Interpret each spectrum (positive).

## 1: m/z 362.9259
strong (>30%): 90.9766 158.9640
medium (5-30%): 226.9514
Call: Likely salt cluster ion: C5H5O10Na6+. Retention 3.6 min.

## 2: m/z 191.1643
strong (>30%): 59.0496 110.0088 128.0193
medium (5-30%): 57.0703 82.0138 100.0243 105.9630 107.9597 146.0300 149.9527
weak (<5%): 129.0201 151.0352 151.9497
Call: C10H23O3+; most likely C10H22O3 as [M+H]+. No structure assigned. Much of the strong signal is not assigned to this ion. Retention 3.6 min.

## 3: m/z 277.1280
strong (>30%): 157.0494 [C7H9O4+]
medium (5-30%): 80.9479 90.9766 105.0182 [C3H5O4+] 129.0183 [C5H5O4+] 133.0497 [C5H9O4+] 158.0526
Call: Likely Triethyl citrate, CCOC(=O)CC(O)(CC(=O)OCC)C(=O)OCC (C12H20O7, [M+H]+). Retention 3.6 min.
Possible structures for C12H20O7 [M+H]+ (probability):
Triethyl citrate, CCOC(=O)CC(O)(CC(=O)OCC)C(=O)OCC, p=0.85
other, p=0.15

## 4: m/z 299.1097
strong (>30%): 89.0597 [C4H9O2+] 299.1100 [C12H20NaO7+ (precursor)]
medium (5-30%): 63.0059 69.0518 87.0443 [C4H7O2+] 97.0140 [CH5O5+] 133.0862 [C6H13O3+] 270.9219 283.1753
Call: Tentatively Triethyl citrate, CCOC(=O)CC(O)(CC(=O)OCC)C(=O)OCC (C12H20O7, [M+Na]+). A better scan would help confirm this. Retention 3.6 min.
Possible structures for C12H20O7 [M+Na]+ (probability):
Triethyl citrate, CCOC(=O)CC(O)(CC(=O)OCC)C(=O)OCC, p=0.57
other, p=0.43

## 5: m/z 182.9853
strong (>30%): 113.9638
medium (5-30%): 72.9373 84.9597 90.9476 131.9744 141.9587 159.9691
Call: Likely inorganic or metal-containing ion. Retention 3.7 min.

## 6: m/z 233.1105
strong (>30%): 151.0325 [C7H7N2S+] 233.1103 [C13H17N2S+ (precursor)]
medium (5-30%): 83.0857 [C6H11+] 94.9643 96.9218 152.9472 192.2037 210.9507
Call: C13H17N2S+; most likely C13H16N2S as [M+H]+. No structure assigned. Retention 3.7 min.
Possible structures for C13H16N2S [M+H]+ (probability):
N-Cyclohexyl-1,3-benzothiazol-2-amine, c1ccc2sc(NC3CCCCC3)nc2c1, p=0.12
other, p=0.88

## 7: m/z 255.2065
strong (>30%): 95.0854 [C7H11+] 109.1012 [C8H13+] 123.1168 [C9H15+] 165.1638 [C12H21+] 225.1960 [C13H25N2O+] 255.2065 [C14H27N2O2+ (precursor)]
medium (5-30%): 73.0399 [C2H5N2O+] 81.0701 [C6H9+] 84.9599 89.0598 133.0863 141.1026 [C7H13N2O+] 232.9281 239.1490
Call: Tentative composition C14H27N2O2+. Retention 3.7 min.

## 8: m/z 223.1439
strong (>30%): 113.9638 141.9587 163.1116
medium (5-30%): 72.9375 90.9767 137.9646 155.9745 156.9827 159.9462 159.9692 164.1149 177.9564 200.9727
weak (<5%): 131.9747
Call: Tentative composition C12H19N2O2+. Much of the strong signal is not assigned to this ion. Retention 3.7 min.

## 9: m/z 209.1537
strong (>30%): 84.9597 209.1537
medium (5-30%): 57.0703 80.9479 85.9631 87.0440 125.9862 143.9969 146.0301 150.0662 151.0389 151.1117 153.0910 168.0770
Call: Tentative composition C13H21O2+. A better scan would help confirm this. Retention 3.7 min.

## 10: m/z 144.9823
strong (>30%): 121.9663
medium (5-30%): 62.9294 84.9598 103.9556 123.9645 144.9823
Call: Likely inorganic or metal-containing ion. Retention 3.7 min.

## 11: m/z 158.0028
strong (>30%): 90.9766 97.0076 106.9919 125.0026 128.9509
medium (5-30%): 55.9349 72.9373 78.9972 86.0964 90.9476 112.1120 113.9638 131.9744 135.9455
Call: No formula scored well. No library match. Retention 3.8 min.

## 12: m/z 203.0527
strong (>30%): 203.0528 [C12H11OS+ (precursor)]
medium (5-30%): 84.9597 90.9765 125.0056 [C6H5OS+ from *[S+]([O-])c1ccccc1] 126.0550 186.0500 [C12H10S+•]
weak (<5%): 62.9642 100.0756 107.9281 109.0109 [C6H5S+] 137.1128 145.0004 150.9519 193.8799
Call: Likely Diphenylsulfoxide, [O-][S+](c1ccccc1)c1ccccc1 (C12H10OS, [M+H]+). Likely class: Benzene and substituted derivatives. Retention 3.8 min.
Possible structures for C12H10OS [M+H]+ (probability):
Diphenylsulfoxide, [O-][S+](c1ccccc1)c1ccccc1, p=0.83
other, p=0.17

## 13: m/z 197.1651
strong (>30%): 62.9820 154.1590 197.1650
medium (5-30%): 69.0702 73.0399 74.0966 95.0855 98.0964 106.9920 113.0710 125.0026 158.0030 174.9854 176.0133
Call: Neutral losses: HNCO to 154.1590. No formula scored well. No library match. Retention 3.8 min.

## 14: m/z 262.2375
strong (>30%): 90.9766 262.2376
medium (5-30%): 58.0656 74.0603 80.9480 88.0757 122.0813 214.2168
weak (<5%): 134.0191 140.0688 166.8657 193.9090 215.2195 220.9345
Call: No formula scored well. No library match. Retention 3.8 min.

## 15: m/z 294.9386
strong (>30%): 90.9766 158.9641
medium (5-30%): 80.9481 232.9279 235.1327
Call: Likely inorganic or metal-containing ion. Retention 3.8 min.

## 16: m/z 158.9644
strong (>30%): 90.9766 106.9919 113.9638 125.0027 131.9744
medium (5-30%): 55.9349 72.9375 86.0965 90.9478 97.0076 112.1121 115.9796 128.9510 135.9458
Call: No formula scored well. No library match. Retention 3.8 min.

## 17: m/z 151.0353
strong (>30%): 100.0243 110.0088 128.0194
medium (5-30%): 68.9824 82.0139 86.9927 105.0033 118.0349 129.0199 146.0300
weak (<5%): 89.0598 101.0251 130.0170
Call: Likely magnesium adduct ion: MgC5H7N2O2+. Retention 3.9 min.

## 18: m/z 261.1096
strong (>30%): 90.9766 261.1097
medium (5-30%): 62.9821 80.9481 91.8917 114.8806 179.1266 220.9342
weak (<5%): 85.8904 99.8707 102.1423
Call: Ion formula C13H18NaO4+; adduct and structure open. Another ion of the same compound would help confirm this. Retention 3.9 min.

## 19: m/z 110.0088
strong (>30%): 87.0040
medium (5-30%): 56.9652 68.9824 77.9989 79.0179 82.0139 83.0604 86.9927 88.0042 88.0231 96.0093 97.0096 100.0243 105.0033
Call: Likely magnesium adduct ion: MgC3H4NO2+. Retention 3.9 min.

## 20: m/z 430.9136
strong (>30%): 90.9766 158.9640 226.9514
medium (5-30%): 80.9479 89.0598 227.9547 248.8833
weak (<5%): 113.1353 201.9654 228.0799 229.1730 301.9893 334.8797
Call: Likely salt cluster ion: C6H6O12Na7+. Retention 3.9 min.

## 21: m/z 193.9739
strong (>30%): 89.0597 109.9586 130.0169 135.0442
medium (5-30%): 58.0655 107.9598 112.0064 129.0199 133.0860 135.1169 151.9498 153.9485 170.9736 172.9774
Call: No formula scored well. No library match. Retention 3.9 min.

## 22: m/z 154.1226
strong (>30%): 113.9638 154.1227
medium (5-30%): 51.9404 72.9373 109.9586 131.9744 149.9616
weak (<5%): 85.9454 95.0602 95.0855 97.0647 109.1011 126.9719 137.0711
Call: Likely inorganic or metal-containing ion. Retention 3.9 min.

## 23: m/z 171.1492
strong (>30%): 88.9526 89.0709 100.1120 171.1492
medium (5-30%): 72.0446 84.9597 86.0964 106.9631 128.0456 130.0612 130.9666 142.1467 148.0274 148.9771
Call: Tentative composition C9H19N2O+. Much of the strong signal is not assigned to this ion. Retention 3.9 min.

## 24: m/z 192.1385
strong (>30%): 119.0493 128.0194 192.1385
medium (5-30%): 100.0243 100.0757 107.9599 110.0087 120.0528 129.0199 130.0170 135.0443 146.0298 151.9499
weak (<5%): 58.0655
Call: Ion formula C12H18NO+; adduct and structure open. Retention 4.0 min.

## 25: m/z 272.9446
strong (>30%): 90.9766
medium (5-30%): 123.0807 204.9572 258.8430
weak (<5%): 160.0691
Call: Likely inorganic or metal-containing ion. Retention 4.0 min.

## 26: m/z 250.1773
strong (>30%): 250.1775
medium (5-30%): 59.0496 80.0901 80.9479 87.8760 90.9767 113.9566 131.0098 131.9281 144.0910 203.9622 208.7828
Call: Tentative composition C13H25NNaO2+. Another ion of the same compound would help confirm this. Retention 4.0 min.

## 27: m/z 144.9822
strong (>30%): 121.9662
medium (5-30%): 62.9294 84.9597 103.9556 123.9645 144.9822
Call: Likely inorganic or metal-containing ion. Retention 4.1 min.

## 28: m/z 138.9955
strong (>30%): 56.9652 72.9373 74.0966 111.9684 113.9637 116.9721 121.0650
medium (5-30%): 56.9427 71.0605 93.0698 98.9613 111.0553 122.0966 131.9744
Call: Likely inorganic or metal-containing ion. Retention 4.1 min.

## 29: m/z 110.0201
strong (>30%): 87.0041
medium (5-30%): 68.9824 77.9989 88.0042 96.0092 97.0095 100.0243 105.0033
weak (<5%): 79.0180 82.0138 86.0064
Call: Likely magnesium adduct ion: MgC2H4N3O+. Retention 4.2 min.

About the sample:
Instrument: Q Exactive
This injection: blank or medium control
Study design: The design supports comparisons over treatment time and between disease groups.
Title: Untargeted Metabolomics Samples UCSD
